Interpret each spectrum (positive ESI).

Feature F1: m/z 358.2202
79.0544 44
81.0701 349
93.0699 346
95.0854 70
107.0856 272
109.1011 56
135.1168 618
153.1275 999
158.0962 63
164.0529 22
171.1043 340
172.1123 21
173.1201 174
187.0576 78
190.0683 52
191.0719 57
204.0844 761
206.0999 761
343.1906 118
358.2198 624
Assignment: Low-mass fragments fit 158.0962 C11H12N+, 153.1275 C10H17O+, 135.1168 C10H15+, 109.1011 C8H13+, 107.0856 C8H11+, 95.0854 C7H11+, 93.0699 C7H9+, 81.0701 C6H9+. Formula: undetermined. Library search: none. tR 668 s.

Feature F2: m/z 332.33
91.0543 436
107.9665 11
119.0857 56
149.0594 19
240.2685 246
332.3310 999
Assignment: Low-mass fragments fit 119.0857 C9H11+, 91.0543 C7H7+. Formula: undetermined. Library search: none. tR 694 s.

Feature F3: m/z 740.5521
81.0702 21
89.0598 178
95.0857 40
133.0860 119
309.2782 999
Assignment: Low-mass fragments fit 133.0860 C6H13O3+, 89.0598 C4H9O2+. Formula: undetermined. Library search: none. tR 687 s.

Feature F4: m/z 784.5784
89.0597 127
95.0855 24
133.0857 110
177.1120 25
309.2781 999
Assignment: Low-mass fragments fit 133.0857 C6H13O3+, 89.0597 C4H9O2+. Formula: undetermined. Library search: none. tR 686 s.

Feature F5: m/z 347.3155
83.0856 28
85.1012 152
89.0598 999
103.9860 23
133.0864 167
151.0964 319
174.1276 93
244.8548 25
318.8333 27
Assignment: Low-mass fragments fit 174.1276 C12H16N+, 133.0864 C6H13O3+, 89.0598 C4H9O2+, 85.1012 C6H13+. Formula: undetermined. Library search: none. tR 683 s.

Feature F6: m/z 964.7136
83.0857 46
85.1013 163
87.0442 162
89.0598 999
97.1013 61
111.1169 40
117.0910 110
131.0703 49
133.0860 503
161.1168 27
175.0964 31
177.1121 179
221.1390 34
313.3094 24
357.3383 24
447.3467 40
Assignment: Low-mass fragments fit 133.0860 C6H13O3+, 117.0910 C6H13O2+, 97.1013 C7H13+, 89.0598 C4H9O2+, 87.0442 C4H7O2+, 85.1013 C6H13+. Formula: undetermined. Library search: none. tR 703 s.

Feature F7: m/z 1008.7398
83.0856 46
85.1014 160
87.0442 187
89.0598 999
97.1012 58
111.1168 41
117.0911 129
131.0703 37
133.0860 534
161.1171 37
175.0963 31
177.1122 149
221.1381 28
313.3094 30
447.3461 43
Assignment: Low-mass fragments fit 133.0860 C6H13O3+, 117.0911 C6H13O2+, 97.1012 C7H13+, 89.0598 C4H9O2+, 87.0442 C4H7O2+, 85.1014 C6H13+. Formula: undetermined. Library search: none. tR 702 s.

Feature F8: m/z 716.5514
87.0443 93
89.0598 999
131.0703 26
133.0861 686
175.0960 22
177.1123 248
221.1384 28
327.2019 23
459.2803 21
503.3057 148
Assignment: Low-mass fragments fit 133.0861 C6H13O3+, 89.0598 C4H9O2+, 87.0443 C4H7O2+. Formula: undetermined. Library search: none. tR 671 s.

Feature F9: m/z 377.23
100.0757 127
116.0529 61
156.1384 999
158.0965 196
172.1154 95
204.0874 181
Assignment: Low-mass fragments fit 158.0965 C11H12N+, 156.1384 C9H18NO+, 100.0757 C5H10NO+. Formula: undetermined. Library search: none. tR 672 s.

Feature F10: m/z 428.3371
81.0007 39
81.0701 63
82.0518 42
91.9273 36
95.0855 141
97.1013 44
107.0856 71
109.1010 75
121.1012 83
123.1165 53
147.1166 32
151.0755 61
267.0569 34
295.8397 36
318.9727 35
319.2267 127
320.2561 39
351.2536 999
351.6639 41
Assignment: Low-mass fragments fit 123.1165 C9H15+, 121.1012 C9H13+, 109.1010 C8H13+, 107.0856 C8H11+, 95.0855 C7H11+, 81.0701 C6H9+. Formula: undetermined. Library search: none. tR 665 s.

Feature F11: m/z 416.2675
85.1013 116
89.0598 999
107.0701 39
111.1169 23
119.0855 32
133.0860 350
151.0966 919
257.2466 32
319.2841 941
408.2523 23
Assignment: Low-mass fragments fit 151.0966 C6H15O4+, 133.0860 C6H13O3+, 89.0598 C4H9O2+, 85.1013 C6H13+. Formula: undetermined. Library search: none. tR 675 s.

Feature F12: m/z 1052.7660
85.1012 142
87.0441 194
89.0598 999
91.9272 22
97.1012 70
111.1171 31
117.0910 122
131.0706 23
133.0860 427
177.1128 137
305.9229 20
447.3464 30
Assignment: Low-mass fragments fit 133.0860 C6H13O3+, 117.0910 C6H13O2+, 97.1012 C7H13+, 89.0598 C4H9O2+, 87.0441 C4H7O2+, 85.1012 C6H13+. Formula: undetermined. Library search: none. tR 702 s.

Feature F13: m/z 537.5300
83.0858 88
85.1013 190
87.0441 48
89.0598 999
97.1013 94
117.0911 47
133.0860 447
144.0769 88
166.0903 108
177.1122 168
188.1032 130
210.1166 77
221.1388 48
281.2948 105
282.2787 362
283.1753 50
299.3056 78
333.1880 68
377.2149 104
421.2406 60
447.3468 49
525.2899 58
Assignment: Low-mass fragments fit 144.0769 C5H10N3O2+, 133.0860 C6H13O3+, 97.1013 C7H13+, 89.0598 C4H9O2+, 85.1013 C6H13+, 83.0858 C6H11+. Formula: undetermined. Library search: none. tR 699 s.

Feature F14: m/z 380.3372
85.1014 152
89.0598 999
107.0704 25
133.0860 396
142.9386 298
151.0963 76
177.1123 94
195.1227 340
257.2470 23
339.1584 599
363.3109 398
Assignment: Low-mass fragments fit 133.0860 C6H13O3+, 89.0598 C4H9O2+, 85.1014 C6H13+. Formula: undetermined. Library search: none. tR 678 s.

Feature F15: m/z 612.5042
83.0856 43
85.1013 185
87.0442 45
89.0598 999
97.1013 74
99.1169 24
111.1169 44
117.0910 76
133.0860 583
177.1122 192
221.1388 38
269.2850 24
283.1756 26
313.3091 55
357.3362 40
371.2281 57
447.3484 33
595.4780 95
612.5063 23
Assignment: Low-mass fragments fit 133.0860 C6H13O3+, 117.0910 C6H13O2+, 97.1013 C7H13+, 89.0598 C4H9O2+, 85.1013 C6H13+. Formula: undetermined. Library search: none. tR 711 s.

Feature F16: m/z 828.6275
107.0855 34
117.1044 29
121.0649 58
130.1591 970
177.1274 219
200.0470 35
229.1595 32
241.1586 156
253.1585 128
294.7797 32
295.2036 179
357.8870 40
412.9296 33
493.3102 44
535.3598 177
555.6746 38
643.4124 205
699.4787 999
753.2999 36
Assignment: Low-mass fragments fit 130.1591 C8H20N+, 121.0649 C8H9O+. Formula: undetermined. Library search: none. tR 699 s.

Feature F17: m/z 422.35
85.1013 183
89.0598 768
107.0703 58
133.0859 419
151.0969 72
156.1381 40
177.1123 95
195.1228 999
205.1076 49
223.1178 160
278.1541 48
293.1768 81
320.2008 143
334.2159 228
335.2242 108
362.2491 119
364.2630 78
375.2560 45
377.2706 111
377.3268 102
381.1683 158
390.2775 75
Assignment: Low-mass fragments fit 151.0969 C6H15O4+, 133.0859 C6H13O3+, 107.0703 C4H11O3+, 89.0598 C4H9O2+, 85.1013 C6H13+. Formula: undetermined. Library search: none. tR 677 s.

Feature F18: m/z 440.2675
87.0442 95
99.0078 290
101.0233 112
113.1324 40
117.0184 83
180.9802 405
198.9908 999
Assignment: Low-mass fragments fit 117.0184 C4H5O4+, 101.0233 C4H5O3+, 99.0078 C4H3O3+, 87.0442 C4H7O2+. Formula: undetermined. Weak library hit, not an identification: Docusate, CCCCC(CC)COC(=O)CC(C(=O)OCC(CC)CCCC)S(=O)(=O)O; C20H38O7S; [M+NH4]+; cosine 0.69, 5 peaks. tR 675 s.

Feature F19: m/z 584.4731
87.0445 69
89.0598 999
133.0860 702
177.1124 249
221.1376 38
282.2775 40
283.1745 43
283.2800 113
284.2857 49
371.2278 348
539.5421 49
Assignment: Low-mass fragments fit 133.0860 C6H13O3+, 89.0598 C4H9O2+, 87.0445 C4H7O2+. Formula: undetermined. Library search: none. tR 675 s.

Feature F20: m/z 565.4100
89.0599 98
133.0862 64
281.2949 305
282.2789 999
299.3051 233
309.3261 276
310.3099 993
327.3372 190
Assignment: Low-mass fragments fit 133.0862 C6H13O3+, 89.0599 C4H9O2+. Formula: undetermined. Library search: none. tR 669 s.

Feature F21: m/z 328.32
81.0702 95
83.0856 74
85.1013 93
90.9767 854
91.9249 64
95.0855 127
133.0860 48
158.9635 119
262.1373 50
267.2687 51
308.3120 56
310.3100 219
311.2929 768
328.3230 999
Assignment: Low-mass fragments fit 95.0855 C7H11+, 85.1013 C6H13+, 83.0856 C6H11+, 81.0702 C6H9+. Formula: undetermined. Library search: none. tR 689 s.

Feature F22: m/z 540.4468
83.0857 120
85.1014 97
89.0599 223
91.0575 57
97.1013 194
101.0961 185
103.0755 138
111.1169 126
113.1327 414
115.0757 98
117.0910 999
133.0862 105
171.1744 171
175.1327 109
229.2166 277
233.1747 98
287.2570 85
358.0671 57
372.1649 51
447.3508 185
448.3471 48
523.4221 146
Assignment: Low-mass fragments fit 171.1744 C11H23O+, 133.0862 C6H13O3+, 117.0910 C6H13O2+, 115.0757 C6H11O2+, 113.1327 C8H17+, 111.1169 C8H15+, 103.0755 C5H11O2+, 101.0961 C6H13O+, 97.1013 C7H13+, 89.0599 C4H9O2+, 85.1014 C6H13+, 83.0857 C6H11+. Formula: undetermined. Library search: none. tR 670 s.

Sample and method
Source given for the study: environmental samples
Instrument: Q Exactive
Preparation in this study: Seawater dissolved organic matter extracted by solid phase extraction on PPL cartridges; analysed by LC-MS/MS on a Q Exactive.
Study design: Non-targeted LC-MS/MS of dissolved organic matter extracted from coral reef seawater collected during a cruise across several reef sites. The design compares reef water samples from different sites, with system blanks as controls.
Sample: extract: PPL solid phase extraction; material: coral reef seawater dissolved organic matter; setting: coral reef
Dataset: Coral Reef DOM - HRAMP
Keywords: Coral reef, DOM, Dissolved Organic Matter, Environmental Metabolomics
